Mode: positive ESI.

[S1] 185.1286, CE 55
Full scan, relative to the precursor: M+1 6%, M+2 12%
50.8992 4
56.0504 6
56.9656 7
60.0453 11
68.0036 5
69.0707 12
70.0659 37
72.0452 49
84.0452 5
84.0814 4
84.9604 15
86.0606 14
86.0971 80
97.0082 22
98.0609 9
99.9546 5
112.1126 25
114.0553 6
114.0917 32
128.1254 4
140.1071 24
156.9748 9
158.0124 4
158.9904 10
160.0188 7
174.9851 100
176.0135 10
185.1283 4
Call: Assigned ions: 140.1071 C8H14NO+, 114.0917 C6H12NO+, 112.1126 C7H14N+, 86.0971 C5H12N+, 72.0452 C3H6NO+, 70.0659 C4H8N+. Ion formula C9H17N2O2+; adduct and structure open. Likely class: Carboxylic acids and derivatives. Elutes at 2.3 min.
Candidates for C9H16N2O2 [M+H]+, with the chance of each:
- 18% 3-methyl-6-(2-methylpropyl)piperazine-2,5-dione, CC(C)CC1NC(=O)C(C)NC1=O
- 82% not listed

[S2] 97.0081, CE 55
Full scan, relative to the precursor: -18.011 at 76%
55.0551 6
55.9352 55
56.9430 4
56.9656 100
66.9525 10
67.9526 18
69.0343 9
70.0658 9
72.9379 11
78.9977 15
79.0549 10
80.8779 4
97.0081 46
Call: Likely inorganic or metal-containing ion. Elutes at 2.3 min.

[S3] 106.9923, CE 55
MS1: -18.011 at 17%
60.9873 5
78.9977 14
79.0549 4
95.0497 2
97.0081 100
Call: Likely aluminium adduct ion: AlCH4O4+. Elutes at 2.4 min.

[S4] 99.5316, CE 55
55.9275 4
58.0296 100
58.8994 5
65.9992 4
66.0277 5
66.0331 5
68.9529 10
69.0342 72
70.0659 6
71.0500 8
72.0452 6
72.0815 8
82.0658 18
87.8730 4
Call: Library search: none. No formula scored well. The spectrum may be mixed. Elutes at 2.4 min.

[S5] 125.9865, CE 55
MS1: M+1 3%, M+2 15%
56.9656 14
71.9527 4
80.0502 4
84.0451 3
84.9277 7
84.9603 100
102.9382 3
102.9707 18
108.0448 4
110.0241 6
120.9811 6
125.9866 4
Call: Likely calcium adduct ion: CaC3H4NO2+. Elutes at 2.4 min.

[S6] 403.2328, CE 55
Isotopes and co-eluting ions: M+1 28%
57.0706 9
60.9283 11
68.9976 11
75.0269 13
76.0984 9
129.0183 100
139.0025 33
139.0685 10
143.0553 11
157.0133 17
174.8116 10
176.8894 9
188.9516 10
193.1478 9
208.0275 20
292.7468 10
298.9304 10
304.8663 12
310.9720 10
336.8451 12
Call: Main product ions: 157.0133 C6H5O5+, 129.0183 C5H5O4+, 68.9976 C3HO2+, 57.0706 C4H9+. Likely formula C20H34O8 ([M+H]+, ion C20H35O8+). Likely class: Carboxylic acids and derivatives. Elutes at 2.4 min.

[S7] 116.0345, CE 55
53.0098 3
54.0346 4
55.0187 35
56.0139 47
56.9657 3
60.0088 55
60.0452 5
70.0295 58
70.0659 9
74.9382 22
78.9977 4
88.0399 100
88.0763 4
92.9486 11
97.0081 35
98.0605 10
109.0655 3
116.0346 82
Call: Main product ions: 88.0399 C3H6NO2+, 70.0295 C3H4NO+, 60.0088 CH2NO2+, 56.0139 C2H2NO+. Likely formula C4H5NO3 ([M+H]+, ion C4H6NO3+). Elutes at 2.4 min.
Candidates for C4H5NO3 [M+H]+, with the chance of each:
- 27% N-Hydroxysuccinimide, O=C1CCC(=O)N1O
- 73% not listed

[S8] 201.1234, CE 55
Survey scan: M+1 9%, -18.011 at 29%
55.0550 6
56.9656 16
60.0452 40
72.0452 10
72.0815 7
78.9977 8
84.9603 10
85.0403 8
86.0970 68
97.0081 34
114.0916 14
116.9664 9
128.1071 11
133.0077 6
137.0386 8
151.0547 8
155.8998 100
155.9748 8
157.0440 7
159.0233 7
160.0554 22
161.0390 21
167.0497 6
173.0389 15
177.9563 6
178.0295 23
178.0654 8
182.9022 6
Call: Fragment formulas: 128.1071 C7H14NO+, 114.0916 C6H12NO+, 86.0970 C5H12N+, 85.0403 C3H5N2O+, 72.0452 C3H6NO+, 60.0452 C2H6NO+. Likely formula C9H16N2O3 ([M+H]+, ion C9H17N2O3+). Much of the strong signal is not assigned to this ion. Elutes at 2.4 min.

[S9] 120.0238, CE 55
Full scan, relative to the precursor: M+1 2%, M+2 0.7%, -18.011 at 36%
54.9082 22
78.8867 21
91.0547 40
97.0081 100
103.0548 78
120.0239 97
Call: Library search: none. No formula scored well. Elutes at 2.4 min.

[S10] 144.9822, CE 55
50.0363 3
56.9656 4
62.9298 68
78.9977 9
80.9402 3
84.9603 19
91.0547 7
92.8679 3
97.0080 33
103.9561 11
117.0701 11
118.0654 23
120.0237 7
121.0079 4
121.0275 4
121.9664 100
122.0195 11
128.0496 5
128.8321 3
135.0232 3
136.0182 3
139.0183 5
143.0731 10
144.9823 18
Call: Likely inorganic or metal-containing ion. Elutes at 2.4 min.

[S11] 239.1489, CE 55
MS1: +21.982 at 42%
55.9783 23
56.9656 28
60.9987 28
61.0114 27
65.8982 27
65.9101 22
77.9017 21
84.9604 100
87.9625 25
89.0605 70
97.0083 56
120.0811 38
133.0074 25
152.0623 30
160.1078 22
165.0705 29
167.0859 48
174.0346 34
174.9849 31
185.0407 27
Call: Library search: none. No formula scored well. Fragments with one fitting formula: 120.0811 C8H10N+, 89.0605 C4H9O2+. Commonly read as 120.0811 (phenylalanine immonium), 89.0605 (polyethylene glycol unit), though other structures fit. Elutes at 2.4 min.

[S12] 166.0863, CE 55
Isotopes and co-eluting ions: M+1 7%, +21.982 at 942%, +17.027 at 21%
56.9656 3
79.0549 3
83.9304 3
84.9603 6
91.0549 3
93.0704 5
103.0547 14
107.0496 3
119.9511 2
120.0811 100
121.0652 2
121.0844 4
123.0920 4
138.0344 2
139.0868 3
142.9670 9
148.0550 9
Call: Main product ions: 120.0811 C8H10N+, 103.0547 C8H7+, 93.0704 C7H9+. Likely Phenylalanine, NC(Cc1ccccc1)C(=O)O (C9H11NO2, [M+H]+). Likely class: Carboxylic acids and derivatives. Elutes at 2.4 min.
Candidates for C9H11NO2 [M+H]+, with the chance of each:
- 87% Phenylalanine, NC(Cc1ccccc1)C(=O)O
- 13% not listed

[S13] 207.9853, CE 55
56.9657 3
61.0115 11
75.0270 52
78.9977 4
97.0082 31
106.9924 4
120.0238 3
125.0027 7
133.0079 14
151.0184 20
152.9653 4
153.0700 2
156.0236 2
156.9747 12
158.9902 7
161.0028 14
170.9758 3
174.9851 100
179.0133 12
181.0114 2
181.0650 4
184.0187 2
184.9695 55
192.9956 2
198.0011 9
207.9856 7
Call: Likely inorganic or metal-containing ion. This scan alone may not settle the call. Elutes at 2.4 min.

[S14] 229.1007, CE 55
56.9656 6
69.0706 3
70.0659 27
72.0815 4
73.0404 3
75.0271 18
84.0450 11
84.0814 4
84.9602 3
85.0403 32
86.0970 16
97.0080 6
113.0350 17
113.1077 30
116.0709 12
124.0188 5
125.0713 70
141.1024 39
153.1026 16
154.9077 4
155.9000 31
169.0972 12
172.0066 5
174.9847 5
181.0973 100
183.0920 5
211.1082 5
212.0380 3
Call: Best ion formula, uncertain: C10H17N2O2S+. The spectrum may be mixed. Elutes at 2.4 min.
Candidates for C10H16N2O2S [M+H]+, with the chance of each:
- 22% cyclo(methionylpropyl), CSCCC1NC(=O)C2CCCN2C1=O
- 78% not listed

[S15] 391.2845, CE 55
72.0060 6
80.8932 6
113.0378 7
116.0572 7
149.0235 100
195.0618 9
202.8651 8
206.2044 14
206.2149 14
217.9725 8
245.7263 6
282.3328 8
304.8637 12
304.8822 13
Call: Likely formula C24H38O4 ([M+H]+, ion C24H39O4+). Likely class: Benzene and substituted derivatives. Elutes at 2.4 min.
Candidates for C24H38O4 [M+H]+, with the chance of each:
- 5% Diisooctyl phthalate, CC(C)CCCCCOC(=O)c1ccccc1C(=O)OCCCCCC(C)C
- 4% Di-n-2-propylpentylphthalate, CCCC(CCC)COC(=O)c1ccccc1C(=O)OCC(CCC)CCC
- 4% Dioctyl Phthalate, CCCCCCCCOC(=O)c1ccccc1C(=O)OCCCCCCCC
- 87% not listed

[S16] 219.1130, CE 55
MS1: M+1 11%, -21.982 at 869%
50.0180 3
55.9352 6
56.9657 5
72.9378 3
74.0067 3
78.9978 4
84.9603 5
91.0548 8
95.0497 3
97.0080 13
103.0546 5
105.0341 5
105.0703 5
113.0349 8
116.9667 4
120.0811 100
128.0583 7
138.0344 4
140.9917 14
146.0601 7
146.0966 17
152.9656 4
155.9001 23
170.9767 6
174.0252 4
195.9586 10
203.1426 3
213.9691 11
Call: Assigned ions: 146.0966 C10H12N+, 120.0811 C8H10N+, 113.0349 C4H5N2O2+, 91.0548 C7H7+. Likely formula C12H14N2O2 ([M+H]+, ion C12H15N2O2+). Likely class: Carboxylic acids and derivatives. Elutes at 2.4 min.
Candidates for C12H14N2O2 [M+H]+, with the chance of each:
- 34% Cyclo(L-Phe-Ala), CC1NC(=O)C(Cc2ccccc2)NC1=O
- 66% not listed

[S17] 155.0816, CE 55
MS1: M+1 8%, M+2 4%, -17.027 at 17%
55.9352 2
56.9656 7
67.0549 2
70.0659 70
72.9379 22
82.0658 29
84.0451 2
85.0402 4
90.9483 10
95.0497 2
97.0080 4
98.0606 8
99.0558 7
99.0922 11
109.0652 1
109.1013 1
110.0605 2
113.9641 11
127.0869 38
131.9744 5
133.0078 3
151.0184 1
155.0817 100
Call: Fragment formulas: 127.0869 C6H11N2O+, 82.0658 C5H8N+, 70.0659 C4H8N+. Likely Cyclo-prolylglycine, O=C1NCC(=O)N2CCCC12 or a close isomer (C7H10N2O2, [M+H]+). Elutes at 2.4 min.
Candidates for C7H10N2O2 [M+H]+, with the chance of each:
- 75% Cyclo-prolylglycine, O=C1NCC(=O)N2CCCC12
- 25% not listed

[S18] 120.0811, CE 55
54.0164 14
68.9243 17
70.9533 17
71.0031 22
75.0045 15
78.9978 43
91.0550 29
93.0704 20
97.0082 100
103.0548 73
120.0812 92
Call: Peaks explained: 103.0548 C8H7+, 91.0550 C7H7+. Ion formula C8H10N+; adduct and structure open. The spectrum may be mixed. Elutes at 2.4 min.

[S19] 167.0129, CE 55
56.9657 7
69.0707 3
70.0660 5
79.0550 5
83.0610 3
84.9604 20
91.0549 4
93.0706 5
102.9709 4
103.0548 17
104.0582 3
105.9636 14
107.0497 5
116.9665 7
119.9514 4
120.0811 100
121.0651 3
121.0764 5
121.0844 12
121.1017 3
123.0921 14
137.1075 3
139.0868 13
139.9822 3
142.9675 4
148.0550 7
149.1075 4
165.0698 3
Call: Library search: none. No formula scored well. Elutes at 2.4 min.

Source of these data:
Species: Bacteroides thetaiotaomicron
Mass spectrometer: Thermo Q-Exactive HF
Study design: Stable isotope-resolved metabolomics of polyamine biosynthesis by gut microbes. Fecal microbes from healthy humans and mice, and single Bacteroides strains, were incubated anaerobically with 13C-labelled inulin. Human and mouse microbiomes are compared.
Time: 24 h
Method: Fmoc-derivatization-LC-HRMS
Material: microbial cells
Strain: ATCC 29148
Treatment: 13C-labelled inulin tracer
Study: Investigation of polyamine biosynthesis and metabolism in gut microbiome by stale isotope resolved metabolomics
